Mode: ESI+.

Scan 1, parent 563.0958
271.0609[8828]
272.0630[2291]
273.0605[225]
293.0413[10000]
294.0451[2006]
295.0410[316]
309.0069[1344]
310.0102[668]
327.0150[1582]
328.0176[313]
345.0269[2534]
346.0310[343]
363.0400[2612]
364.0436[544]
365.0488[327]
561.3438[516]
Ion formula C30H20NaO10+; adduct and structure open. RT = 4.4 min

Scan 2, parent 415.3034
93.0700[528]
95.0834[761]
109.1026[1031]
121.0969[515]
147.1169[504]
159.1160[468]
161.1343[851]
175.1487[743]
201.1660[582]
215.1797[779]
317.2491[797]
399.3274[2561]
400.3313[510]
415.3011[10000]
Small ions: 159.1160 C12H15+, 147.1169 C11H15+, 121.0969 C4H13N2O2+, 93.0700 C7H9+. No confident formula. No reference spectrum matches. RT = 7.0 min

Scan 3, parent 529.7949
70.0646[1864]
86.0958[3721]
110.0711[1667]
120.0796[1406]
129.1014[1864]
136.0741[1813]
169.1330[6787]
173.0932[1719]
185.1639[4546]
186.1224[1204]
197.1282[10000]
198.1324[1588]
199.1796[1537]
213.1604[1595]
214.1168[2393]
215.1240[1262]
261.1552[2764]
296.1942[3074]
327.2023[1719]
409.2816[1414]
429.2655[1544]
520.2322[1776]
Small ions: 169.1330 C9H17N2O+, 120.0796 C8H10N+, 86.0958 C5H12N+, 70.0646 C4H8N+. Often a marker: 86.0958 (leucine or isoleucine immonium), 70.0646 (proline immonium); isomers are possible. No confident formula. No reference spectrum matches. RT = 3.0 min

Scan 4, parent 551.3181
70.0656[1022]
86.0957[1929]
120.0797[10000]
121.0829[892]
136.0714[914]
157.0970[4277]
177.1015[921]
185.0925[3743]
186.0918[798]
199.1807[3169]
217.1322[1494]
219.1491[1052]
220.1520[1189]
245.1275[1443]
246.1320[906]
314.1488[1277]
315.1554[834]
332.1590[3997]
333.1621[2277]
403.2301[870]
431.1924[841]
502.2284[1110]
Ion formula probably C26H43N6O7+. RT = 3.4 min.
Annotated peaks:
333.1621 C12H23N5O6+•
332.1590 C17H22N3O4+
314.1488 C17H20N3O3+
246.1320 C11H20NO5+
245.1275 C14H17N2O2+
219.1491 C13H19N2O+
217.1322 C13H17N2O+
199.1807 C11H23N2O+
177.1015 C10H13N2O+
157.0970 C7H13N2O2+
136.0714 C3H10N3O3+
120.0797 C8H10N+
86.0957 C5H12N+
70.0656 C4H8N+

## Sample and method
Species: Acinonyx jubatus
MS platform: maXis
Study design: Fecal metabolomics of captive cheetahs, some with cheetah liver necrosis syndrome, during a diet change, plus diet and environmental samples.
Health: healthy
Material: feces
Treatment: Special Beef diet
Title: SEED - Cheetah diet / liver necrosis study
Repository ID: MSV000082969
